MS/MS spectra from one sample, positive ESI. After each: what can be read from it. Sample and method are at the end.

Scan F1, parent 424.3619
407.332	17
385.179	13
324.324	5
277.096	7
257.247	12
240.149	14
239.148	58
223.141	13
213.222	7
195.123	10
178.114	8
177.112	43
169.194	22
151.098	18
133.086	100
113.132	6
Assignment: [M+NH4]+ of C22H46O6; probably Laureth-5, CCCCCCCCCCCCOCCOCCOCCOCCOCCO or a near isomer. Likely class: Organooxygen compounds. Estimated probability 0.77. RT = 529 s.
Peaks: 407.332 = C22H47O6+; 324.324 = C21H42NO+; 239.148 = C10H23O6+; 213.222 = C14H29O+; 195.123 = C8H19O5+; 169.194 = C12H25+; 151.098 = C6H15O4+; 113.132 = C8H17+
Ranked candidates for C22H46O6 [M+NH4]+: Laureth-5, CCCCCCCCCCCCOCCOCCOCCOCCOCCO, p=0.77; something else, p=0.23

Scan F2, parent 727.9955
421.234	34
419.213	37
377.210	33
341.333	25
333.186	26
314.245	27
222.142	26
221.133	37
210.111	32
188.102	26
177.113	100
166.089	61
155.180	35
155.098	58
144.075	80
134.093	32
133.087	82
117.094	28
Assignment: Low-mass fragments fit 155.180 C11H23+. RT = 645 s

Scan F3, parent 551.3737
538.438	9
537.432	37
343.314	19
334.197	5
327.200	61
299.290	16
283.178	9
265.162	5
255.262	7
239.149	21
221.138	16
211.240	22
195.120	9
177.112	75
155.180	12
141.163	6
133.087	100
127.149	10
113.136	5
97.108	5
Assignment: Low-mass fragments fit 155.180 C11H23+, 141.163 C10H21+, 127.149 C9H19+. RT = 609 s

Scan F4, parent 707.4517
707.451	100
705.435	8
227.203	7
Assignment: Best ion formula, uncertain: C34H68NaO13+. A better scan would help confirm this. RT = 497 s

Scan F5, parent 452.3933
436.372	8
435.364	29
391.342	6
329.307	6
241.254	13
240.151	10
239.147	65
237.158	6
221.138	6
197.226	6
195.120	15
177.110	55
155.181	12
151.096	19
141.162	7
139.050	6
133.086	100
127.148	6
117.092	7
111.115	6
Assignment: [M+NH4]+ of C24H50O6; a weak lead is CCCCCCCCCCCCCCOCCOCCOCCOCCOCCO or something close to it. Estimated probability 0.52. RT = 585 s.
Peaks: 435.364 = C24H51O6+; 391.342 = C22H47O5+; 241.254 = C16H33O+; 239.147 = C10H23O6+; 197.226 = C14H29+; 155.181 = C11H23+; 151.096 = C6H15O4+; 141.162 = C10H21+; 127.148 = C9H19+; 117.092 = C6H13O2+; 111.115 = C8H15+
Ranked candidates for C24H50O6 [M+NH4]+: CCCCCCCCCCCCCCOCCOCCOCCOCCOCCO, p=0.52; something else, p=0.48

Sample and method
Species named by the depositors: Homo sapiens
Mass spectrometer: maXis
Run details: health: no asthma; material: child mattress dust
Project: Mattress Dust
Keywords: asthma
MassIVE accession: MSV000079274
